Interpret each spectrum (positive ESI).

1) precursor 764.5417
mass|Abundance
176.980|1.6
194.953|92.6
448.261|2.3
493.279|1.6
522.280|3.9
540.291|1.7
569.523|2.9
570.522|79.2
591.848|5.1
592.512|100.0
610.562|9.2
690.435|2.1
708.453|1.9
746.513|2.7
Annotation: Ion formula probably C40H79NO10P+. This scan alone may not settle the call. tR 943 s.

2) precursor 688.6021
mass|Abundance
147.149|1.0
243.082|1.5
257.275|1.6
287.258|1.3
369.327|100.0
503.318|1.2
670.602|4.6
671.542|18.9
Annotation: Ion formula probably C47H78NO2+. This scan alone may not settle the call. Some main peaks are unassigned, so the spectrum may be mixed. tR 1646 s.

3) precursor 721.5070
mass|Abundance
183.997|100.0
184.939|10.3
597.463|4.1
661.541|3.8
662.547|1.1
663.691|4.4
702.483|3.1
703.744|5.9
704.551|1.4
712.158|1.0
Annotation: Ion formula probably C38H73O12+. This scan alone may not settle the call. Some main peaks are unassigned, so the spectrum may be mixed. tR 1307 s.

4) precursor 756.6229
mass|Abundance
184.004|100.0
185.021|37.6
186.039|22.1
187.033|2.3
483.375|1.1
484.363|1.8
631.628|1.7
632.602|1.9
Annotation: Ranked ion formulas (unconfirmed): C44H87NO6P+ 0.19. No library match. tR 1165 s.

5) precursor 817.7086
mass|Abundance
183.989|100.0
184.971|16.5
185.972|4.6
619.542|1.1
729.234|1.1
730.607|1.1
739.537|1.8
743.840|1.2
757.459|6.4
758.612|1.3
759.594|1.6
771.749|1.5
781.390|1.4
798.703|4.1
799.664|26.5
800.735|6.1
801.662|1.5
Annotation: Ion formula probably C47H96N2O6P+. What was isolated is the M+2 isotope of that ion. tR 1498 s.

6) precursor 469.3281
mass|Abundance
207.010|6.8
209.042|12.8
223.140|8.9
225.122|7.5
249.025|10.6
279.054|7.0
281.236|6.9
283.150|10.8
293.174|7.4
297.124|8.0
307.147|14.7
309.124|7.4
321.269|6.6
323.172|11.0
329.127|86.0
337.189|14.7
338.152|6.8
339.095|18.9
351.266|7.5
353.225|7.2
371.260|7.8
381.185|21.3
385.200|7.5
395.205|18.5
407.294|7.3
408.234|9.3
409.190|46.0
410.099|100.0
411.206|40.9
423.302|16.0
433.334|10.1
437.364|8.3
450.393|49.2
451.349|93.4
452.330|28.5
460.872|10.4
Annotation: Ion formula probably C28H46NaO4+. This ion alone may not settle the call. tR 2040 s.

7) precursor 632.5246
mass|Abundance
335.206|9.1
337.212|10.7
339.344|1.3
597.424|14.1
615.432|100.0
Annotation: The ion is C39H70NO5+. This scan alone may not settle the call. Some main peaks are unassigned, so the spectrum may be mixed. tR 1199 s.

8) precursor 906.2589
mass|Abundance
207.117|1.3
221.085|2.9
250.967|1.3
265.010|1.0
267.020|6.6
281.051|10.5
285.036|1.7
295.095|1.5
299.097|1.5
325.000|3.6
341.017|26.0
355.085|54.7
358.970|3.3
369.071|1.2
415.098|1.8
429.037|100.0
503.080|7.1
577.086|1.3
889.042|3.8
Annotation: Reads as siloxane background ion. This scan alone may not settle the call. tR 1433 s.

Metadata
Source: Homo sapiens
MS platform: LTQ Velos ETD
Clinical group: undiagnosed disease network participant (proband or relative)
Method: LC-MS/MS lipidomics positive mode
Material: blood plasma
Title: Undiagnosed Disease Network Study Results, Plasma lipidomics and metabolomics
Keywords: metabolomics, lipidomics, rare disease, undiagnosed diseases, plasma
